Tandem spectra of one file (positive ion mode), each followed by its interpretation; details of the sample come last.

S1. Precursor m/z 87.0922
70.066   1000 [C4H8N+ (NH3 lost)] | 87.092   265 [precursor]
ID: Ion C4H11N2+, likely [M+H]+ of C4H10N2; structure open. Confidence 0.85. Eluted at 136 s. CE 35.
Ranked candidates for C4H10N2 [M+H]+: 2-methylprop-1-ene-1,1-diamine, CC(C)=C(N)N 0.11; 1-imino-2-methylpropan-2-amine, CC(C)(N)C=N 0.04; but-3-ene-1,1-diamine, C=CCC(N)N 0.04; 2-(methylideneamino)propan-2-amine, C=NC(C)(C)N 0.04; pyrrolidin-3-amine, NC1CCNC1 0.03; something else 0.74

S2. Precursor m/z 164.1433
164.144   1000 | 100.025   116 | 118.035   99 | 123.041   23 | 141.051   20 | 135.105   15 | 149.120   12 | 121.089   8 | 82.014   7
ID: Ion formula probably C11H18N+. This spectrum alone may not be enough to confirm it. The spectrum may be mixed. Eluted at 137 s. CE 35.

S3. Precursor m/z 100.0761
100.076   1000 [precursor] | 72.045   52 [C3H6NO+ (C2H4 lost)] | 82.066   51 [C5H8N+ (H2O lost)] | 83.050   43 [C5H7O+ (NH3 lost)] | 83.086   29 | 69.034   21 [C4H5O+ (CH5N lost)] | 58.030   17 [C2H4NO+ (C3H6 lost)] | 55.055   17 [C4H7+ (CH3NO lost)] | 72.082   12 [C4H10N+ (CO lost)] | 57.071   11 [C4H9+ (HNCO lost)] | 71.991   10 | 56.050   10 [C3H6N+ (C2H4O lost)] | 58.066   10 [C3H8N+ (C2H2O lost)] | 83.025   6
ID: Ion C5H10NO+, likely [M+H]+ of C5H9NO; structure open. Confidence 0.87. Eluted at 139 s. CE 35.
Ranked candidates for C5H9NO [M+H]+: Butyl isocyanate, CCCCN=C=O 0.16; 4-ethylazetidin-2-one, CCC1CC(=O)N1 0.07; something else 0.77

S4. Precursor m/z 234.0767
234.077   1000 [precursor] | 144.993   704 [C3H6NaO3S+ (C4H11NO lost)] | 156.048   222 [C7H10NOS+ (H7NaO3 lost)] | 112.074   167 [C4H11NNaO+] | 178.123   61 | 110.061   58 [C6H8NO+] | 56.050   50 [C3H6N+] | 115.076   37 [C6H11O2+] | 163.004   35 [C3H8NaO4S+ (C4H9N lost)] | 218.154   31
ID: [M+Na]+ of C7H17NO4S; best candidate, uncertain: C[N+](C)(CCO)CCCS(=O)(=O)[O-]. Likely class: Organic sulfonic acids and derivatives. Confidence 0.51. Eluted at 139 s. CE 35.
Ranked candidates for C7H17NO4S [M+Na]+: C[N+](C)(CCO)CCCS(=O)(=O)[O-] 0.51; something else 0.49

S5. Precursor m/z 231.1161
113.060   1000 [C6H9O2+] | 85.065   360 [C5H9O+] | 71.050   154 [C4H7O+] | 101.024   135 | 95.050   104 [C6H7O+] | 67.055   61 [C5H7+] | 131.070   48
ID: Ion formula probably C10H19N2O2S+. Confidence 0.59. The spectrum may be mixed. Eluted at 143 s. CE 35.

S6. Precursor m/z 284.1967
239.139   1000 [C12H19N2O3+ (C2H7N lost)] | 193.134   179 [C11H17N2O+ (C3H9NO2 lost)] | 221.128   103 [C12H17N2O2+ (C2H9NO lost)] | 221.184   97 | 175.179   80 | 284.197   64 [precursor] | 72.104   62 | 56.050   59 [C3H6N+] | 176.107   43 [C11H14NO+] | 64.028   42 | 159.172   42
ID: Ion formula probably C14H26N3O3+. A better scan would help confirm this. Confidence 0.84. Eluted at 146 s. CE 35.

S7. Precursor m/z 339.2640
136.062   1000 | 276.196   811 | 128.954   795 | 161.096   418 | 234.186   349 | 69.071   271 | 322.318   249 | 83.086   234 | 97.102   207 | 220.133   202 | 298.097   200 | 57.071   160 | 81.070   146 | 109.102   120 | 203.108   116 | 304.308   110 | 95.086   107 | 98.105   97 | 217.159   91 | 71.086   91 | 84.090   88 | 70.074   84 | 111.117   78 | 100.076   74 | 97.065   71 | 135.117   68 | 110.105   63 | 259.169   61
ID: Fragments with one fitting formula: 136.062 C5H6N5+, 135.117 C10H15+, 111.117 C8H15+, 109.102 C8H13+, 100.076 C5H10NO+, 97.102 C7H13+, 97.065 C6H9O+, 95.086 C7H11+, 83.086 C6H11+, 81.070 C6H9+. Commonly read as 136.062 (protonated adenine), though other structures fit. Eluted at 147 s. CE 35.

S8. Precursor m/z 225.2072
96.081   1000 [C6H10N+] | 208.181   715 [C12H22N3+ (NH3 lost)] | 225.207   618 [precursor] | 139.123   205 [C8H15N2+ (C4H10N2 lost)] | 70.066   194 [C4H8N+] | 113.108   125 [C6H13N2+] | 141.016   81 | 179.036   72 | 165.088   69 | 182.166   64 [C10H20N3+ (C2H5N lost)] | 125.021   63 | 165.139   61 [C10H17N2+ (C2H8N2 lost)] | 180.175   59 | 184.889   52 | 160.987   48 | 62.982   42
ID: Ion C12H25N4+, likely [M+H]+ of C12H24N4; structure open. Confidence 0.90. Eluted at 150 s. CE 35.
Ranked candidates for C12H24N4 [M+H]+: CC1CC2NC(C)NC3NC(C)CC(N1)C23 0.14; 5,12-dimethyl-1,4,8,11-tetrazacyclotetradeca-4,11-diene, CC1=NCCNCCC(C)=NCCNCC1 0.10; CC1CC2NC(C)CC3NC(C)CC(N1)N32 0.04; something else 0.72

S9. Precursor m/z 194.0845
194.085   1000 [precursor] | 72.081   708 [C4H10N+] | 123.011   223 [C3H7O3S+ (C4H9N lost)] | 147.081   137 | 135.044   120 | 71.074   74 | 141.022   53 | 149.060   43 | 58.066   39 [C3H8N+]
ID: Ion formula probably C7H16NO3S+. Confidence 0.77. Eluted at 151 s. CE 35.

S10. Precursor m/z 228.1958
141.001   1000 | 95.086   985 [C7H11+] | 175.148   814 [C13H19+ (2 H2O + NH3 lost)] | 170.027   599 | 109.102   590 [C8H13+] | 67.055   457 [C5H7+] | 81.071   438 [C6H9+] | 97.102   422 [C7H13+] | 83.086   385 [C6H11+] | 193.159   367 [C13H21O+ (H2O + NH3 lost)] | 69.071   329 [C5H9+] | 210.113   270 | 128.954   255 | 228.196   226 [precursor] | 55.055   223 [C4H7+] | 119.086   210 [C9H11+] | 93.070   207 [C7H9+] | 95.050   198 [C6H7O+] | 71.050   168 [C4H7O+] | 182.118   153 | 211.169   152 [C13H23O2+ (NH3 lost)] | 133.101   144 [C10H13+ (C3H13NO2 lost)] | 105.045   136 | 147.117   123 [C11H15+ (C2H11NO2 lost)] | 111.081   112 [C7H11O+] | 85.066   97 [C5H9O+] | 121.101   94 [C9H13+] | 107.097   92
ID: Ion formula C13H26NO2+; adduct and structure open. Confidence 1.00. Eluted at 152 s. CE 35.

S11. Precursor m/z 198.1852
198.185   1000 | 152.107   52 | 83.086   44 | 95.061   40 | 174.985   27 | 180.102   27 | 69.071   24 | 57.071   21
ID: Ion formula C12H24NO+; adduct and structure open. The spectrum may be mixed. Eluted at 155 s. CE 35.

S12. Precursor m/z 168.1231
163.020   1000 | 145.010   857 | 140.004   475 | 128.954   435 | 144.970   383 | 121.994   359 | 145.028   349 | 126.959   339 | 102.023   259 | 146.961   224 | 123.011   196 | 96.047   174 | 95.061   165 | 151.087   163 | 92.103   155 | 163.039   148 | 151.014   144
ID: Ion formula C6H18NO4+; adduct and structure open. Much of the strong signal is not assigned to this ion. The spectrum may be mixed. Eluted at 155 s. CE 35.

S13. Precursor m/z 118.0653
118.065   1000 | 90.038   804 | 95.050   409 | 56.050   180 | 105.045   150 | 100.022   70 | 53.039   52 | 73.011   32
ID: Ion formula probably C8H8N+. A better scan would help confirm this. Eluted at 156 s. CE 35.

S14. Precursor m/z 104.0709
104.071   1000 [precursor] | 86.061   873 [C4H8NO+ (H2O lost)] | 57.034   284 [C3H5O+ (CH5NO lost)] | 58.066   126 [C3H8N+ (CH2O2 lost)] | 62.930   109 | 80.952   61 | 78.942   50 | 78.949   47 | 80.949   46 | 65.083   46 | 54.061   43 | 79.055   43
ID: Ion formula probably C4H10NO2+. Another ion of the same compound would help confirm this. Confidence 0.87. Eluted at 159 s. CE 35.

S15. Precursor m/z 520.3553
363.172   1000 [C20H28O4P+] | 251.047   749 [C12H12O4P+] | 307.109   707 [C16H20O4P+] | 419.234   493 | 475.299   408 [C28H44O4P+ (C2H7N lost)] | 287.062   290 | 467.442   267 | 520.354   261 [precursor] | 226.976   251 | 232.936   240 | 64.070   215 | 159.996   205 | 424.378   205 | 117.987   200 | 291.197   200 | 180.902   200 | 165.798   199 | 163.930   190
ID: Ion formula probably C30H51NO4P+. A better scan would help confirm this. Confidence 0.86. Eluted at 161 s. CE 35.

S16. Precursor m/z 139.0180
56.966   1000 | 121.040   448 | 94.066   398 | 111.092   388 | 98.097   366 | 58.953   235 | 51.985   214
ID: Likely calcium adduct ion: CaC4H7N2O+. A better scan would help confirm this. Confidence 0.90. Eluted at 164 s. CE 35.

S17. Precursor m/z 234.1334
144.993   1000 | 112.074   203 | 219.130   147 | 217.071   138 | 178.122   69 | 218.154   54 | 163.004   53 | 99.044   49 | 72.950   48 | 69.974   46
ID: Ion formula probably C10H20NO5+. Another ion of the same compound would help confirm this. Eluted at 169 s. CE 35.

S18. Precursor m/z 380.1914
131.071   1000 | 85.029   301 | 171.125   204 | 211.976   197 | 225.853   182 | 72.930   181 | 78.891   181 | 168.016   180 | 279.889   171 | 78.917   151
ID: Fragments with one fitting formula: 171.125 C7H15N4O+, 131.071 C6H11O3+, 85.029 C4H5O2+. Candidate ion formulas, none certain: C16H30NO9+ (score 0.35, explains 31%). Eluted at 177 s. CE 35.

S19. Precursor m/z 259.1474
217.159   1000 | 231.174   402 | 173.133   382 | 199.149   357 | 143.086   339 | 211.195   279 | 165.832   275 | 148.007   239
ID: Fragments with one fitting formula: 143.086 C11H11+. Eluted at 183 s. CE 35.

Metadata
Instrument: Q Exactive
Preparation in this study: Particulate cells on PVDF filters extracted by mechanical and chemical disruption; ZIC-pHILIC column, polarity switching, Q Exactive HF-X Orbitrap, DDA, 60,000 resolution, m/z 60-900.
Run type: standard
Material: standard mix of compounds in water
Method: HILIC positive mode DDA
Sample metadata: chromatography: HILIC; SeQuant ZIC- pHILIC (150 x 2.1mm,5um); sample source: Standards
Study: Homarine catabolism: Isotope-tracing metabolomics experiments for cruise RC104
